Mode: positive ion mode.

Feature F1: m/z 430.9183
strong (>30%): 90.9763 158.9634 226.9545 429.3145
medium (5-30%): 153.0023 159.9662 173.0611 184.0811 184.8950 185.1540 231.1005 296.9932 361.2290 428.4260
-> Reads as inorganic or metal-containing ion. (p = 0.80). It comes off at 401 s.

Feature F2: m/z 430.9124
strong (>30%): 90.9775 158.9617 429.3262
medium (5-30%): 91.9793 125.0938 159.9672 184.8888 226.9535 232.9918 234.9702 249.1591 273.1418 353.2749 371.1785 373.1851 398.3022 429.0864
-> Reads as inorganic or metal-containing ion. (p = 0.80). It comes off at 403 s.

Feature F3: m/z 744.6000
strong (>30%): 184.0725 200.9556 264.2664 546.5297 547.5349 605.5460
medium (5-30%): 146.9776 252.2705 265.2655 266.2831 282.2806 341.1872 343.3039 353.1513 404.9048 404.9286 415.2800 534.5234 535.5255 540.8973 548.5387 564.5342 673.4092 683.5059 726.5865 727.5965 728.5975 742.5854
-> Losses from the precursor: H2O to 726.5865, C6H12O6 to 564.5342. It comes off at 395 s.

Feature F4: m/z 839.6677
strong (>30%): 184.0720 654.6144 656.6022 778.6108 [C44H86NNaO6P+ loss of C2H7NO] 780.5854 [C43H84NNaO7P+ loss of C3H9N]
medium (5-30%): 86.0968 [C5H12N+] 125.0010 146.9823 [C2H5NaO4P+] 158.9652 204.0845 226.9510 252.8845 294.9393 362.8631 430.9098 655.6216 657.6011 658.5995 777.5771 779.6075 781.5827 [C42H83N2NaO7P+ loss of C4H10] 782.6016 [C43H86NNaO7P+ loss of C3H7N] 783.5634 837.6917 839.6685 [precursor]
weak (<5%): 103.9735 536.3681 750.5862
-> Ion formula probably C46H93N2NaO7P+. (p = 0.66). It comes off at 398 s.

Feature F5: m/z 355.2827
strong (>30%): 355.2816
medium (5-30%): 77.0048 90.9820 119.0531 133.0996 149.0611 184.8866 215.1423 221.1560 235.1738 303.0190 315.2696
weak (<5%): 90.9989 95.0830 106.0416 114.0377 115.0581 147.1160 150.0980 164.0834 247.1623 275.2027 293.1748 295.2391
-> Ion formula probably C21H39O4+. This scan alone may not settle the call. It comes off at 403 s.

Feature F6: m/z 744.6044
strong (>30%): 184.0731 [C5H15NO4P+] 200.9532 264.2673 [C18H34N+]
medium (5-30%): 86.0943 90.9790 128.9515 146.9794 155.0679 166.9201 185.0760 186.0743 204.1715 226.9541 247.2537 252.2712 265.2725 311.8344 318.2173 343.2263 [C22H31O3+] 386.9786 456.7845 507.3809 [C27H56O6P+] 534.5042 [C38H64N+] 546.5262 547.5251 [C40H67+] 548.5620 559.2372 731.4859
-> Tentatively the lipid SM 36:3;O2 (C41H79N2O6P, [M+NH4]+). This scan alone may not settle the call. (p = 0.59). It comes off at 390 s.

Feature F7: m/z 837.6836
strong (>30%): 184.0726 778.6104 [C44H86NNaO6P+ loss of C3H9N] 780.5887
medium (5-30%): 86.0958 [C5H12N+] 146.9826 185.0772 226.9489 265.2773 362.9293 390.8719 430.9091 579.5458 654.6169 655.6201 656.5997 657.5996 658.6085 659.6099 766.5797 776.5598 779.6103 781.5987 837.6830 [precursor]
weak (<5%): 280.9063 341.2074 565.0192 653.8743 835.6658
-> Ion formula C47H95N2NaO6P+; adduct and structure open. This scan alone may not settle the call. (p = 0.92). It comes off at 396 s.

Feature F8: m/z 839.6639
strong (>30%): 184.0734 654.6219 655.6163 656.5950 778.6072 [C44H86NNaO6P+ loss of C2H7NO] 780.5882 [C43H84NNaO7P+ loss of C3H9N]
medium (5-30%): 86.0970 [C5H12N+] 146.9818 [C2H5NaO4P+] 158.9639 185.0772 200.9534 226.9482 362.9191 657.5974 658.6011 779.6191 781.6014 [C44H87NaO7P+ loss of C2H6N2] 782.5964 837.6846 839.6546 [precursor]
weak (<5%): 125.0028 264.2729 401.4007 546.9747 626.5869 768.5992 776.5970 825.6544
-> Ion formula probably C46H93N2NaO7P+. (p = 0.66). It comes off at 400 s.

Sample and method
Source given for the study: multiple bacteria species
Mass spectrometer: maXis
Study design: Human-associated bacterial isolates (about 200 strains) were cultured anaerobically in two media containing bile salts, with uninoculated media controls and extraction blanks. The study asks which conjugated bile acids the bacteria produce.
Run details: time: 72 h anaerobic incubation; medium: fecal culture medium with bile salts; strain: Propionibacterium sp. 5_U_42FAA; material: bacterial culture; method: polar C18 reverse phase, positive ESI, maXis Q-ToF; extract: methanol
Study: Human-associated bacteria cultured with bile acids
